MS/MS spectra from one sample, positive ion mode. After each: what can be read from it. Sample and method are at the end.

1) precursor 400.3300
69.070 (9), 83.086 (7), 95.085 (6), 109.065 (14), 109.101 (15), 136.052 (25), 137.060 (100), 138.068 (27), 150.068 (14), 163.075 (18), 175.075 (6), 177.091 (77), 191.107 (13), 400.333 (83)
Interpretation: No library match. No formula scored well. Low-mass fragments fit 109.101 C8H13+, 109.065 C7H9O+, 95.085 C7H11+, 83.086 C6H11+, 69.070 C5H9+. tR 8.2 min.

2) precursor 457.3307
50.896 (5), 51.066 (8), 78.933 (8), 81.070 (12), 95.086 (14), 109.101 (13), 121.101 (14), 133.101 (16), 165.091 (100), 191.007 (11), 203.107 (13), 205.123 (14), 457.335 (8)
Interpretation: Best ion formula, uncertain: C29H45O4+. Confidence 0.82. tR 7.7 min.
Fragment ions: 81.070: C6H9+ | 95.086: C7H11+ | 109.101: C8H13+ | 121.101: C9H13+ | 133.101: C10H13+ | 165.091: C10H13O2+ | 203.107: C13H15O2+ | 205.123: C13H17O2+ | 457.335: C29H45O4+ precursor

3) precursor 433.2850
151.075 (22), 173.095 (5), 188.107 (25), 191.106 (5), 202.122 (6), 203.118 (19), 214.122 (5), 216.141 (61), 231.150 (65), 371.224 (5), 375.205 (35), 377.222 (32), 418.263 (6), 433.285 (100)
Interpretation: [M+H]+ of C28H36N2O2, probably CCOc1ccc2c(c1)C(C)=CC(C)(C)N2c1cc(OCC)cc2c1NC(C)(C)C=C2C. Class: Quinolines and derivatives. Confidence 0.77. tR 8.6 min.
Fragment ions: 151.075: C9H11O2+ | 173.095: C12H13O+ | 188.107: C12H14NO+ | 191.106: C12H15O2+ | 202.122: C13H16NO+ | 203.118: C12H15N2O+ | 214.122: C14H16NO+ | 231.150: C14H19N2O+ | 375.205: C24H27N2O2+ (C4H10 lost) | 377.222: C24H29N2O2+ (C4H8 lost) | 433.285: C28H37N2O2+ precursor
Ranked candidates for C28H36N2O2 [M+H]+: 77% CCOc1ccc2c(c1)C(C)=CC(C)(C)N2c1cc(OCC)cc2c1NC(C)(C)C=C2C | 4% CCOc1ccc2c(c1)C(C)=CC(C)(C)N2c1c(OCC)ccc2c1C(C)=CC(C)(C)N2 | 19% not listed

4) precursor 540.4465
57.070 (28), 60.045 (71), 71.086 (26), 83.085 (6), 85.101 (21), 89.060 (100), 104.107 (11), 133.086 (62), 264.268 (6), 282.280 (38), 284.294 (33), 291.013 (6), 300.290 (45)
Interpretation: Best ion formula, uncertain: C28H62NO8+. The call may need more than this one scan. Confidence 0.50. tR 7.9 min.
Fragment ions: 57.070: C4H9+ | 71.086: C5H11+ | 83.085: C6H11+ | 85.101: C6H13+ | 264.268: C18H34N+ | 282.280: C18H36NO+ | 284.294: C18H38NO+

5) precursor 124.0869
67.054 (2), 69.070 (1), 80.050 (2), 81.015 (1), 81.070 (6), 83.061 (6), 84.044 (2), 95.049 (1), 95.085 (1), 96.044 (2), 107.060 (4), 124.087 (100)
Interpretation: The ion is C6H10N3+. Confidence 1.00. tR 7.8 min.
Fragment ions: 67.054: C5H7+ (CH3N3 lost) | 69.070: C5H9+ (CHN3 lost) | 80.050: C5H6N+ (CH4N2 lost) | 83.061: C4H7N2+ (C2H3N lost) | 107.060: C6H7N2+ (NH3 lost) | 124.087: C6H10N3+ precursor

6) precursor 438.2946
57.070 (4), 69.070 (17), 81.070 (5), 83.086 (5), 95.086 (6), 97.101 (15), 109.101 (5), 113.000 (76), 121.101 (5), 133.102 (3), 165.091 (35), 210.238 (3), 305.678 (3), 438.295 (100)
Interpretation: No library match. No formula scored well. Low-mass fragments fit 121.101 C9H13+, 109.101 C8H13+, 97.101 C7H13+, 95.086 C7H11+, 83.086 C6H11+, 81.070 C6H9+, 69.070 C5H9+. tR 7.9 min.

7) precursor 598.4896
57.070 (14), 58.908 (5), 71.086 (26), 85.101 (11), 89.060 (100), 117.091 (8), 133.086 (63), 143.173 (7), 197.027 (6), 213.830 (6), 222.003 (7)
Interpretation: [M+NH4]+ of C31H64O9; a weak lead is CCCCCCCCCCCCCCCOCCOCCOCCOCCOCCOCCOCCOCCO or something close to it. Confidence 0.61. tR 8.2 min.
Fragment ions: 57.070: C4H9+ | 71.086: C5H11+ | 85.101: C6H13+ | 117.091: C6H13O2+
Ranked candidates for C31H64O9 [M+NH4]+: 61% CCCCCCCCCCCCCCCOCCOCCOCCOCCOCCOCCOCCOCCO | 39% not listed

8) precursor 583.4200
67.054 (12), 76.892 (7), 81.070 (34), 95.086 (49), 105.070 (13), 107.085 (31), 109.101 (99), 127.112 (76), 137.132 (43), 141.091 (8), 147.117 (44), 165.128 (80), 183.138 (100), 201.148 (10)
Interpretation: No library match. Formula candidates: C33H59O8+ (90% of fragment height). Top candidate: [M+H]+ of C33H58O8. Assuming C33H59O8+: main product ions: 201.148 C11H21O3+, 183.138 C11H19O2+, 165.128 C11H17O+, 147.117 C11H15+, 141.091 C8H13O2+, 137.132 C10H17+, 127.112 C8H15O+, 109.101 C8H13+, 107.085 C8H11+, 105.070 C8H9+, 95.086 C7H11+, 81.070 C6H9+, 67.054 C5H7+. tR 8.3 min.

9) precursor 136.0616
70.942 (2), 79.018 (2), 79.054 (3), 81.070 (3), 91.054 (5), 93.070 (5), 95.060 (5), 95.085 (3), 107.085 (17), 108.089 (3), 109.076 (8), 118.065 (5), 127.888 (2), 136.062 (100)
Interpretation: Best ion formula, uncertain: C5H6N5+. The call may need more than this one scan. tR 8.4 min.

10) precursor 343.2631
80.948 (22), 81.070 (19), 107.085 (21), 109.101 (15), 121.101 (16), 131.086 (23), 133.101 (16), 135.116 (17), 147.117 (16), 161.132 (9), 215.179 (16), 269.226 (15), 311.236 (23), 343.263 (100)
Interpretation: Tentatively the lipid FA 22:6 methyl ester (C23H34O2, [M+H]+). Confidence 0.53. tR 8.6 min.
Fragment ions: 81.070: C6H9+ | 107.085: C8H11+ | 109.101: C8H13+ | 121.101: C9H13+ | 131.086: C10H11+ | 133.101: C10H13+ | 135.116: C10H15+ | 147.117: C11H15+ (C12H20O2 lost) | 161.132: C12H17+ (C11H18O2 lost) | 215.179: C16H23+ (C7H12O2 lost) | 269.226: C20H29+ (C3H6O2 lost) | 311.236: C22H31O+ (CH4O lost) | 343.263: C23H35O2+ precursor

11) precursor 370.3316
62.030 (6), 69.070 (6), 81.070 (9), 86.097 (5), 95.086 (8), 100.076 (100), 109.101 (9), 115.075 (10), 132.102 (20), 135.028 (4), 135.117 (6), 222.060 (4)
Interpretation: [M+H]+ of C22H43NO3; probably 6-(hexadecanoylamino)hexanoic acid, CCCCCCCCCCCCCCCC(=O)NCCCCCC(=O)O or a near isomer. Confidence 0.73. tR 8.2 min.
Fragment ions: 69.070: C5H9+ | 81.070: C6H9+ | 86.097: C5H12N+ | 95.086: C7H11+ | 100.076: C5H10NO+ | 109.101: C8H13+ | 115.075: C6H11O2+ | 132.102: C6H14NO2+ | 135.117: C10H15+

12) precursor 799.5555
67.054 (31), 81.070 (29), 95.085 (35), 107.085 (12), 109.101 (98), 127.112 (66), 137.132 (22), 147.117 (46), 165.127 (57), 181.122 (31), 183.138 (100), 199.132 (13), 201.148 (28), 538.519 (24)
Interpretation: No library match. No formula scored well. Low-mass fragments fit 165.127 C11H17O+, 147.117 C11H15+, 137.132 C10H17+, 127.112 C8H15O+, 109.101 C8H13+, 107.085 C8H11+, 95.085 C7H11+, 81.070 C6H9+, 67.054 C5H7+. tR 8.2 min.

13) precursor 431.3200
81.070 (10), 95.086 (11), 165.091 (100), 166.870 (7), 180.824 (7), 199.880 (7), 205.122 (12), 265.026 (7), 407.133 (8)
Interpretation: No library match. No formula scored well. Low-mass fragments fit 95.086 C7H11+, 81.070 C6H9+. tR 8.0 min.

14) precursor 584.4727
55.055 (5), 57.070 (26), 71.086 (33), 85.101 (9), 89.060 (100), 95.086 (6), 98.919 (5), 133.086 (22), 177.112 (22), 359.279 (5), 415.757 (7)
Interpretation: [M+NH4]+ of C30H62O9; a weak lead is CCCCCCCCCCCCCCOCCOCCOCCOCCOCCOCCOCCOCCO or something close to it. Confidence 0.59. tR 7.8 min.
Fragment ions: 55.055: C4H7+ | 57.070: C4H9+ | 71.086: C5H11+ | 85.101: C6H13+ | 89.060: C4H9O2+ | 95.086: C7H11+ | 133.086: C6H13O3+ | 177.112: C8H17O4+
Ranked candidates for C30H62O9 [M+NH4]+: 59% CCCCCCCCCCCCCCOCCOCCOCCOCCOCCOCCOCCOCCO | 41% not listed

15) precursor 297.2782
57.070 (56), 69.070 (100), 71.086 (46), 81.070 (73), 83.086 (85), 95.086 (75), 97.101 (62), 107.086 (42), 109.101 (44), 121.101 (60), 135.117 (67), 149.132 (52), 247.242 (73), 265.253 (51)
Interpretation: Tentatively the lipid FA 18:1 methyl ester (C19H36O2, [M+H]+). Confidence 0.65. tR 7.9 min.
Fragment ions: 57.070: C4H9+ | 69.070: C5H9+ | 71.086: C5H11+ | 81.070: C6H9+ | 83.086: C6H11+ | 95.086: C7H11+ | 97.101: C7H13+ | 107.086: C8H11+ (C11H26O2 lost) | 109.101: C8H13+ (C11H24O2 lost) | 121.101: C9H13+ (C10H24O2 lost) | 135.117: C10H15+ (C9H22O2 lost) | 149.132: C11H17+ (C8H20O2 lost) | 247.242: C18H31+ (CH6O2 lost) | 265.253: C18H33O+ (CH4O lost)

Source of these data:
Organism or sample type: Homo sapiens
Mass spectrometer: Q Exactive
Preparation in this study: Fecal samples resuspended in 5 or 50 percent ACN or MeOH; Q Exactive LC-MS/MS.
Material: feces
Extract: 50% methanol
Study: Fecal characterization test dataset
